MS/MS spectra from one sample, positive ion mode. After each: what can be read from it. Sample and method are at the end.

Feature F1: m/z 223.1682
107.0887, 8
145.1018, 9 C11H13+ loss of C3H10O2
149.0216, 11
161.1348, 7
177.0577, 10
177.1671, 7
187.1482, 98 C14H19+ loss of 2 H2O
205.1597, 52 C14H21O+ loss of H2O
207.0314, 39
223.1711, 100 C14H23O2+ precursor
Assignment: Likely formula C14H22O2 ([M+H]+, ion C14H23O2+). (p = 0.84). Retention 19.9 min.

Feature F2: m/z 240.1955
81.0683, 11
131.0811, 11
145.1023, 38 C11H13+ loss of C3H13NO2
147.1198, 15
161.1313, 35
187.1477, 100 C14H19+ loss of 2 H2O + NH3
205.1566, 20
222.1688, 11
223.1741, 11
240.1931, 29
Assignment: Composition C14H26NO2+; not identified further. This scan alone may not settle the call. (p = 0.94). Retention 19.9 min.

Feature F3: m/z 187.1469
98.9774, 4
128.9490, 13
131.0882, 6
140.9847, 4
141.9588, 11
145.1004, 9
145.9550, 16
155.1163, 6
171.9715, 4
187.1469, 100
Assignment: Composition C14H19+; not identified further. Possibly formed in the source. Retention 19.9 min.

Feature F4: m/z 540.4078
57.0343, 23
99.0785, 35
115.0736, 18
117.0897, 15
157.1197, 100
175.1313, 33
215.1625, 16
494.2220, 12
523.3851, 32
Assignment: Losses from the precursor: NH3 to 523.3851. Fragments with one fitting formula: 57.0343 C3H5O+. Retention 20.2 min.

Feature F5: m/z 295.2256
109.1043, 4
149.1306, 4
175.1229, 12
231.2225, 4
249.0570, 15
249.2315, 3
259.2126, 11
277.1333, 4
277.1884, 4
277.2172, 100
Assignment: Losses from the precursor: H2O to 277.2172. Tentative formulas, best first: C18H31O3+, score 0.76. If right, neutral C18H30O3, [M+H]+. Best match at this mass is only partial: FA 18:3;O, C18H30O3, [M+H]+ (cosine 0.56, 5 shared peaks). Retention 20.2 min.

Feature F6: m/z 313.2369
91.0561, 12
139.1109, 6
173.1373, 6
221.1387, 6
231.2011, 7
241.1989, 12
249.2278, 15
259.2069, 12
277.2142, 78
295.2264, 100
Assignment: Composition C18H33O4+; not identified further. This scan alone may not settle the call. Retention 20.2 min.

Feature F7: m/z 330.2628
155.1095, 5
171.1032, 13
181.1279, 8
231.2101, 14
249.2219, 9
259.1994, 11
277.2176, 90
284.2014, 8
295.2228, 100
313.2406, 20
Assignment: Composition C18H36NO4+; not identified further. This ion alone may not settle the call. Retention 20.2 min.

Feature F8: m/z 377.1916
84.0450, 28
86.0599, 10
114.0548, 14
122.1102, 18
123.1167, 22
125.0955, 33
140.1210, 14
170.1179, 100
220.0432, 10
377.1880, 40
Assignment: Fragments with one fitting formula: 123.1167 C9H15+, 114.0548 C5H8NO2+, 86.0599 C4H8NO+, 84.0450 C4H6NO+. Commonly read as 84.0450 (glutamate or glutamine fragment), though other structures fit. Tentative formulas, best first: C16H29N2O8+, score 0.21. Retention 20.2 min.

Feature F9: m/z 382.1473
213.0366, 85 C7H10NaO6+ loss of C9H15NO2
335.1459, 64
337.1207, 4
365.1973, 4
382.1473, 100 C16H25NNaO8+ precursor
Assignment: Ion formula probably C16H25NNaO8+. (p = 0.64). Retention 20.2 min.

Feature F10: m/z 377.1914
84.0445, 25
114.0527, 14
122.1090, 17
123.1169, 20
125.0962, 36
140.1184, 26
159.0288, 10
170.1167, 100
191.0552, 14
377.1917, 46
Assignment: Fragments with one fitting formula: 123.1169 C9H15+, 84.0445 C4H6NO+. Commonly read as 84.0445 (glutamate or glutamine fragment), though other structures fit. Retention 20.3 min.

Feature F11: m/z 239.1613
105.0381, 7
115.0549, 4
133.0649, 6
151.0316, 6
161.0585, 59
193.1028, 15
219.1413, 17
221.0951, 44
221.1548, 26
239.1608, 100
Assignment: Composition C12H24NaO3+; not identified further. This ion alone may not settle the call. Retention 20.3 min.

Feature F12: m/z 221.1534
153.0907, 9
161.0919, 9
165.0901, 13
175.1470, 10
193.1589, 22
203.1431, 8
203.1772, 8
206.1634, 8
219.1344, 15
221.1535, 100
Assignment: Composition C14H21O2+; not identified further. This scan alone may not settle the call. Retention 20.3 min.

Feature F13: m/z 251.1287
121.0298, 10
139.0369, 30
149.0228, 100 C8H5O3+ loss of C6H14O
177.0546, 49 C10H9O3+ loss of C4H10O
191.1798, 12
205.0860, 8 C12H13O3+ loss of C2H6O
219.1539, 7
219.1686, 12
223.1460, 21
233.1869, 6
Assignment: Likely formula C14H18O4 ([M+H]+, ion C14H19O4+). This scan alone may not settle the call. (p = 0.86). Retention 20.6 min.

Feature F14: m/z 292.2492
57.0750, 4
95.0892, 3
165.1630, 4 C12H21+ loss of C3H13NO4
183.1754, 28 C12H23O+ loss of C3H11NO3
201.1865, 6 C12H25O2+ loss of C3H9NO2
257.2126, 100 C15H29O3+ loss of H2O + NH3
275.2252, 26
Assignment: Probably MG 12:0, C15H30O4, as [M+NH4]+. (p = 0.79). Retention 20.6 min.

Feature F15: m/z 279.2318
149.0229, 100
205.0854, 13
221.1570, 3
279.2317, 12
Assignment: Ion formula probably C18H31O2+. This ion alone may not settle the call. Much of the strong signal is not assigned to this ion. Retention 20.6 min.

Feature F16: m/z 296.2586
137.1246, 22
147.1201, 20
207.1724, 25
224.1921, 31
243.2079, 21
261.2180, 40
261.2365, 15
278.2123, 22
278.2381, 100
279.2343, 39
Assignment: Composition C18H34NO2+; not identified further. This scan alone may not settle the call. Retention 20.7 min.

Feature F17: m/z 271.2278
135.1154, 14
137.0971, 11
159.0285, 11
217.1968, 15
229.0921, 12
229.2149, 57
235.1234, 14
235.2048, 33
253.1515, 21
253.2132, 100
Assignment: Ion formula probably C16H31O3+. Retention 20.7 min.

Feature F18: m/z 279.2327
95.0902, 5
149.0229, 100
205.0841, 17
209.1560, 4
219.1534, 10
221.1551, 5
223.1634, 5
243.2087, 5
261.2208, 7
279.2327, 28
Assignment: Ion formula probably C18H31O2+. This scan alone may not settle the call. Much of the strong signal is not assigned to this ion. Retention 20.9 min.

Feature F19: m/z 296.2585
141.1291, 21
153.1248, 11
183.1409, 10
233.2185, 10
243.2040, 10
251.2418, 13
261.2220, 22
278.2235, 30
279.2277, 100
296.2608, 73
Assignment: Ion formula probably C18H34NO2+. Retention 20.9 min.

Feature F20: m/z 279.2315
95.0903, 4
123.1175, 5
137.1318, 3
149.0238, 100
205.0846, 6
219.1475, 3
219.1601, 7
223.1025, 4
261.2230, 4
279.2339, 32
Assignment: Ion formula probably C18H31O2+. This scan alone may not settle the call. Much of the strong signal is not assigned to this ion. Retention 20.9 min.

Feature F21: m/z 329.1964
55.0197, 21
98.9828, 14
113.0597, 96 C6H9O2+
141.0907, 100 C8H13O2+ loss of C9H16O4
229.2107, 8
241.0449, 10
250.9990, 8
271.2592, 18
288.0004, 9
329.1980, 60 C17H29O6+ precursor
Assignment: Ion formula probably C17H29O6+. This ion alone may not settle the call. (p = 0.60). Retention 21.0 min.

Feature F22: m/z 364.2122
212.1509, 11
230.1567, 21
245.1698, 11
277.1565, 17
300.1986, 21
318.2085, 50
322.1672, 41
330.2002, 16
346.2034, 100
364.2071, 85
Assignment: Losses from the precursor: H2O to 346.2034, C3H6 to 322.1672, CH2O2 to 318.2085, CH2O2 + H2O to 300.1986. Retention 21.0 min.

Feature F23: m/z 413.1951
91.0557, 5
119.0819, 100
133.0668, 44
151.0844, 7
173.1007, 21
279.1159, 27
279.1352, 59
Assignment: Composition C24H29O6+; not identified further. This scan alone may not settle the call. Retention 21.0 min.

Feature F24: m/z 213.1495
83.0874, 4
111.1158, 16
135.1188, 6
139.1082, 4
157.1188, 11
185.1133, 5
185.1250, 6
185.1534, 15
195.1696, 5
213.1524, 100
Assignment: No annotation. Retention 21.2 min.

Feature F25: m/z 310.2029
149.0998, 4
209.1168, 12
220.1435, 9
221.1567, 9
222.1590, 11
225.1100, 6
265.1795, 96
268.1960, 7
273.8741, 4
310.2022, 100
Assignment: Tentative formulas, best first: C17H28NO4+, score 0.20. Retention 21.3 min.

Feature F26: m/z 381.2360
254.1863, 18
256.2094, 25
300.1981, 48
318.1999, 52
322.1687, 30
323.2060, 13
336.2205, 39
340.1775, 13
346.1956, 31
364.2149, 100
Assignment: Ion formula probably C20H33N2O5+. This ion alone may not settle the call. Retention 21.3 min.

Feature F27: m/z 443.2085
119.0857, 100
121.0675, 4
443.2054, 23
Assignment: Fragments with one fitting formula: 119.0857 C9H11+. Tentative formulas, best first: C22H35O7S+, score 0.19. Retention 21.4 min.

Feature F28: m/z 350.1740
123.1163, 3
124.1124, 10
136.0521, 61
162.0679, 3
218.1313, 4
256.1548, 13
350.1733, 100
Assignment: Fragments with one fitting formula: 124.1124 C8H14N+. Tentative formulas, best first: C14H28N3O5S+, score 0.11. Retention 21.4 min.

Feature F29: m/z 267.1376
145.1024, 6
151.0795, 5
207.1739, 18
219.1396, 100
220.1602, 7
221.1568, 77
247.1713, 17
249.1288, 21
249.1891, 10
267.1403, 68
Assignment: Losses from the precursor: H2O to 249.1288. Fragments with one fitting formula: 145.1024 C11H13+. Retention 21.4 min.

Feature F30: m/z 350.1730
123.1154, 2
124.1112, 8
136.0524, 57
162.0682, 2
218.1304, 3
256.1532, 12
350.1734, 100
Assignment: Tentative formulas, best first: C15H29NO6P+, score 0.08. Retention 21.5 min.

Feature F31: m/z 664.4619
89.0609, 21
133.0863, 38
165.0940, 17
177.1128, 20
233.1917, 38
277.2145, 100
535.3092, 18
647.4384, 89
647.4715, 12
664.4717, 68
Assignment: Losses from the precursor: NH3 to 647.4384. Fragments with one fitting formula: 89.0609 C4H9O2+. Commonly read as 89.0609 (polyethylene glycol unit), though other structures fit. Retention 21.5 min.

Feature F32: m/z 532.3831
89.0610, 14
133.0844, 19
165.0896, 15
177.1127, 13
233.1913, 15 C16H25O+ (*CCOc1ccc(C(C)(C)CC(C)(C)C)cc1)
277.2161, 47 C18H29O2+ (*CCOCCOc1ccc(C(C)(C)CC(C)(C)C)cc1)
321.2484, 15
403.2310, 66 C20H35O8+ (*c1ccc(OCCOCCOCCOCCOCCOCCOCCO)cc1)
515.3564, 100 C28H51O8+ loss of NH3
532.3896, 43 C28H54NO8+ precursor
Assignment: Likely CC(C)(C)CC(C)(C)c1ccc(OCCOCCOCCOCCOCCOCCOCCO)cc1 (C28H50O8, [M+NH4]+). (p = 0.71). Retention 21.5 min.
Candidates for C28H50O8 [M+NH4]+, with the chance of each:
  CC(C)(C)CC(C)(C)c1ccc(OCCOCCOCCOCCOCCOCCOCCO)cc1 (71%)
  CCCCCC(C)(C)c1ccc(OCCOCCOCCOCCOCCOCCOCCO)cc1 (3%)
  not listed (26%)

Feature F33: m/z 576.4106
89.0599, 10 C4H9O2+
133.0869, 23 C6H13O3+
177.1237, 12
233.1909, 26 C16H25O+
259.2036, 11
277.2160, 52 C18H29O2+
321.2448, 19
447.2567, 36 C22H39O9+ loss of C8H19N
559.3872, 100 C30H55O9+ loss of NH3
576.4064, 33 C30H58NO9+ precursor
Assignment: Tentatively Anapoe-X-114, CC(C)(C)CC(C)(C)c1ccc(OCCOCCOCCOCCOCCOCCOCCOCCO)cc1 (C30H54O9, [M+NH4]+). (p = 0.58). Retention 21.5 min.
Candidates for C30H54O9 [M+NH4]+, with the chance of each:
  Anapoe-X-114, CC(C)(C)CC(C)(C)c1ccc(OCCOCCOCCOCCOCCOCCOCCOCCO)cc1 (58%)
  not listed (42%)

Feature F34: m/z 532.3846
133.0857, 22
165.0890, 15
177.1134, 11
233.1917, 13 C16H25O+ (*CCOc1ccc(C(C)(C)CC(C)(C)C)cc1)
277.2152, 37 C18H29O2+ (*CCOCCOc1ccc(C(C)(C)CC(C)(C)C)cc1)
321.2402, 10
321.2555, 11
403.2329, 47 C20H35O8+ (*c1ccc(OCCOCCOCCOCCOCCOCCOCCO)cc1)
515.3567, 100 C28H51O8+ loss of NH3
532.3841, 27 C28H54NO8+ precursor
Assignment: Likely CC(C)(C)CC(C)(C)c1ccc(OCCOCCOCCOCCOCCOCCOCCO)cc1 (C28H50O8, [M+NH4]+). Class: Benzene and substituted derivatives. (p = 0.72). Retention 21.6 min.
Candidates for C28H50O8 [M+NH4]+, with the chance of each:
  CC(C)(C)CC(C)(C)c1ccc(OCCOCCOCCOCCOCCOCCOCCO)cc1 (72%)
  CCCCCC(C)(C)c1ccc(OCCOCCOCCOCCOCCOCCOCCO)cc1 (3%)
  not listed (25%)

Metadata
MS platform: TripleTOF 5600
Study design: Aspergillus sydowii was grown at optimal (1 M) and saturated (5.13 M) NaCl to study the metabolome under hypersaline stress. Culture supernatants were compared with their matching salt media controls without the fungus.
Sample metadata: method: TripleTOF 5600+ positive, Phenyl-Hexyl nanoLC; run type: pooled QC
Dataset: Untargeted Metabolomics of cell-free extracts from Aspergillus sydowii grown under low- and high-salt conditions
